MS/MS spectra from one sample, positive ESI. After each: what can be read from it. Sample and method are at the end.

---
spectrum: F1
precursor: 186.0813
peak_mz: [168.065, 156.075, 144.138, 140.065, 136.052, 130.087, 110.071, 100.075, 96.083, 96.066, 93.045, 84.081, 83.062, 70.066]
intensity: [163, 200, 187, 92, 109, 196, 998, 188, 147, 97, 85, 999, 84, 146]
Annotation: Fragments with one fitting formula: 96.083 C6H10N+, 84.081 C5H10N+, 83.062 C4H7N2+, 70.066 C4H8N+. Ranked ion formulas (unconfirmed): C6H12N5S+ (score 0.27, explains 51%). RT = 13 s

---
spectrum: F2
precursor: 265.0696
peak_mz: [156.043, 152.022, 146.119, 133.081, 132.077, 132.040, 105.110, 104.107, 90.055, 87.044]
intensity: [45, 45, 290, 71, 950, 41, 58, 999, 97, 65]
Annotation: Ion formula probably C9H14KN4O3+. Another ion of the same compound would help confirm this. RT = 15 s

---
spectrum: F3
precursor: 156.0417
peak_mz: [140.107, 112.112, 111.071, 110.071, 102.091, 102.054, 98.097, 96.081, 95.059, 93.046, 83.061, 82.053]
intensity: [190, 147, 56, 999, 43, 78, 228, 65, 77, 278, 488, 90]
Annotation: Not annotated. RT = 17 s

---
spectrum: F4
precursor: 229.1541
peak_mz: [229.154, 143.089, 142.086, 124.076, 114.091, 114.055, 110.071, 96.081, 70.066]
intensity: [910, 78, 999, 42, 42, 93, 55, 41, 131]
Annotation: Tentatively Tmap, CC(C(=O)N1CCCC1C(=O)[O-])[N+](C)(C)C (C11H21N2O3, [M]+). Estimated probability 0.69. RT = 24 s.
Peak assignments: 70.066 C4H8N+; 96.081 C6H10N+; 114.055 C5H8NO2+; 114.091 C6H12NO+; 124.076 C7H10NO+; 142.086 C7H12NO2+; 229.154 C11H21N2O3+ (precursor)
Possible structures (probability): Tmap, CC(C(=O)N1CCCC1C(=O)[O-])[N+](C)(C)C as [M]+ 69%; C[N+](C)(C)CCC(=O)N1CCCC1C(=O)O as [M]+ (in silico) 3%; none of these 28%

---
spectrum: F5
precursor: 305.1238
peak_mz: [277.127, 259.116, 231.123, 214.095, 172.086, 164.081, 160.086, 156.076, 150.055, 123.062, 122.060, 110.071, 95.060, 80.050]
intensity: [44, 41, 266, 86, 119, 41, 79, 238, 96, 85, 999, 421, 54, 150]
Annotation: Ion C14H17N4O4+, likely [M+H]+ of C14H16N4O4; structure open. Estimated probability 0.83. RT = 43 s.
Peak assignments: 80.050 C5H6N+; 95.060 C5H7N2+; 110.071 C5H8N3+; 122.060 C7H8NO+; 150.055 C8H8NO2+; 156.076 C6H10N3O2+; 160.086 C9H10N3+; 164.081 C8H10N3O+; 172.086 C10H10N3+; 231.123 C12H15N4O+; 259.116 C13H15N4O2+; 277.127 C13H17N4O3+
Possible structures for C14H16N4O4 [M+H]+ (probability): O=Cc1cccn1CCC(=O)NC(Cc1cnc[nH]1)C(=O)O (in silico) 14%; CC(=O)c1cccn1CC(=O)NC(Cc1cnc[nH]1)C(=O)O (in silico) 3%; none of these 83%

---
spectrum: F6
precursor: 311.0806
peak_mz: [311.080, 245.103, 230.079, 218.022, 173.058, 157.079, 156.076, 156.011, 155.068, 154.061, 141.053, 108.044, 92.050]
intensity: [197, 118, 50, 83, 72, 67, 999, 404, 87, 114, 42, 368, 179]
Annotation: Likely Sulfadimethoxine, COc1cc(NS(=O)(=O)c2ccc(N)cc2)nc(OC)n1 (C12H14N4O4S, [M+H]+). Estimated probability 0.79. RT = 262 s.
Peak assignments: 92.050 C6H6N+ from *c1ccc(N)cc1; 108.044 C6H6NO+; 154.061 C6H8N3O2+ from *Nc1cc(OC)nc(OC)n1; 156.011 C6H6NO2S+ from *S(=O)(=O)c1ccc(N)cc1; 156.076 C6H10N3O2+ from *Nc1cc(OC)nc(OC)n1; 218.022 C6H8N3O4S+ from *S(=O)(=O)Nc1cc(OC)nc(OC)n1; 245.103 C12H13N4O2+; 311.080 C12H15N4O4S+ (precursor)
Possible structures for C12H14N4O4S [M+H]+ (probability): Sulfadimethoxine, COc1cc(NS(=O)(=O)c2ccc(N)cc2)nc(OC)n1 79%; sulphamoprine, COc1cc(OC)nc(NS(=O)(=O)c2ccc(N)cc2)n1 9%; Sulfadoxine, COc1ncnc(NS(=O)(=O)c2ccc(N)cc2)c1OC 5%; none of these 7%

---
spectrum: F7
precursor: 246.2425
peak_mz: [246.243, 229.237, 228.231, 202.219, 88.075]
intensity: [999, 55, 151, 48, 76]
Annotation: Ion C14H32NO2+, likely [M+H]+ of C14H31NO2; structure open. Estimated probability 0.77. RT = 303 s.
Peak assignments: 88.075 C4H10NO+; 228.231 C14H30NO+; 246.243 C14H32NO2+ (precursor)
Possible structures for C14H28O2 [M+NH4]+ (probability): Myristic acid, CCCCCCCCCCCCCC(=O)O 19%; none of these 81%

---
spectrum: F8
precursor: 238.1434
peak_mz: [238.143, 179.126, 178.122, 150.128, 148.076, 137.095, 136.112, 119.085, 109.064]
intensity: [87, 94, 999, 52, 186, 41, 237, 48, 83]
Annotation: Ion C13H20NO3+, likely [M+H]+ of C13H19NO3; structure open. Estimated probability 0.86. RT = 330 s.
Peak assignments: 109.064 C7H9O+; 119.085 C9H11+; 136.112 C9H14N+; 137.095 C9H13O+; 148.076 C9H10NO+; 150.128 C10H16N+; 178.122 C11H16NO+; 238.143 C13H20NO3+ (precursor)

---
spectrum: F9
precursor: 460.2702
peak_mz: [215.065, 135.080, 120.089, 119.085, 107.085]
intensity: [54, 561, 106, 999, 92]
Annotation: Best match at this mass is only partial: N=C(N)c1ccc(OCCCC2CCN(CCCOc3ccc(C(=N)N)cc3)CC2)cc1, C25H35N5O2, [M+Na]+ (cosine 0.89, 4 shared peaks). RT = 378 s

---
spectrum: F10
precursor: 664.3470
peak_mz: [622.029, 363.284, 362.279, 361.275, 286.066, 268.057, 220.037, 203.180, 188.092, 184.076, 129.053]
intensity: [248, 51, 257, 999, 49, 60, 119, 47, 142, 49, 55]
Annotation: Ion C31H55NO12P+, likely [M+H]+ of C31H54NO12P; structure open. Estimated probability 0.88. RT = 394 s.
Peak assignments: 129.053 C6H9O3+; 188.092 C8H14NO4+; 203.180 C15H23+; 361.275 C23H37O3+
Possible structures for C31H54NO12P [M+H]+ (probability): CCCCCC=CCC=CCC=CCC=CCCCC(=O)OC(CO)COP(=O)(O)OCCNCC1(O)OCC(O)C(O)C1O (in silico) 15%; CCCCCC=CCC=CCC=CCC=CCCCC(=O)OCC(O)COP(=O)(O)OCCNCC1(O)OCC(O)C(O)C1O (in silico) 6%; none of these 79%

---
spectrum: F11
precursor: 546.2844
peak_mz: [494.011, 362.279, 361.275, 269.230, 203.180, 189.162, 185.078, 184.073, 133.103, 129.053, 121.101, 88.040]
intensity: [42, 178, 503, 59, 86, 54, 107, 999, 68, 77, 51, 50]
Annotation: Ion C26H45NO9P+, likely [M+H]+ of C26H44NO9P; structure open. Likely class: Glycerophospholipids. A better scan would help confirm this. Estimated probability 0.90. RT = 398 s.
Peak assignments: 88.040 C3H6NO2+; 121.101 C9H13+; 129.053 C6H9O3+; 133.103 C10H13+; 189.162 C14H21+; 203.180 C15H23+; 361.275 C23H37O3+

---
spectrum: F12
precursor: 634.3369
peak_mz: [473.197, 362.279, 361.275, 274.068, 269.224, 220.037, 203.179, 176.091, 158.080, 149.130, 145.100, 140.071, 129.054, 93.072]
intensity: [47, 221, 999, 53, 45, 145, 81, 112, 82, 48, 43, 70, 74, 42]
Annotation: Ion formula probably C30H53NO11P+. Estimated probability 0.54. RT = 400 s.
Peak assignments: 129.054 C6H9O3+; 140.071 C7H10NO2+; 145.100 C11H13+; 158.080 C7H12NO3+; 176.091 C7H14NO4+; 203.179 C15H23+; 269.224 C20H29+; 361.275 C23H37O3+

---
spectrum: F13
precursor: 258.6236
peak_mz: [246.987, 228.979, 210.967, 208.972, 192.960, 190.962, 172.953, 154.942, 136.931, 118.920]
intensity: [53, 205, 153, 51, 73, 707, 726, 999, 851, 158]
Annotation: Reads as inorganic or metal-containing ion. Estimated probability 0.80. RT = 402 s

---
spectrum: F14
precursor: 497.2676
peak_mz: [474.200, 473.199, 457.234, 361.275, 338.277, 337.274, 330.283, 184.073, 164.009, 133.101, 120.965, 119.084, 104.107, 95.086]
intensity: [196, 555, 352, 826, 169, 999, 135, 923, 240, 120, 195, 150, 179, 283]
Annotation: Fragments with one fitting formula: 104.107 C5H14NO+. RT = 402 s

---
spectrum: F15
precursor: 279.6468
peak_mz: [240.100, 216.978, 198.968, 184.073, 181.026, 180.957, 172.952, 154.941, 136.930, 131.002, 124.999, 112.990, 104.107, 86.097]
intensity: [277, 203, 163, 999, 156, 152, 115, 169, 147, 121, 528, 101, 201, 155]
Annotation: Unassigned. RT = 403 s

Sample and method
Source given for the study: food metagenome
Instrument: maXis
Sample: extract: ethanol-water (19:1); method: C18 reverse phase UHPLC, ESI positive, Bruker maXis impact HD; setting: solid material, frozen; material: Mouse
Dataset: GFOP - Food - Beverage - Data set 1
Tags: GFOP, Food, Beverage, FoodOmics, untargeted metabolomics
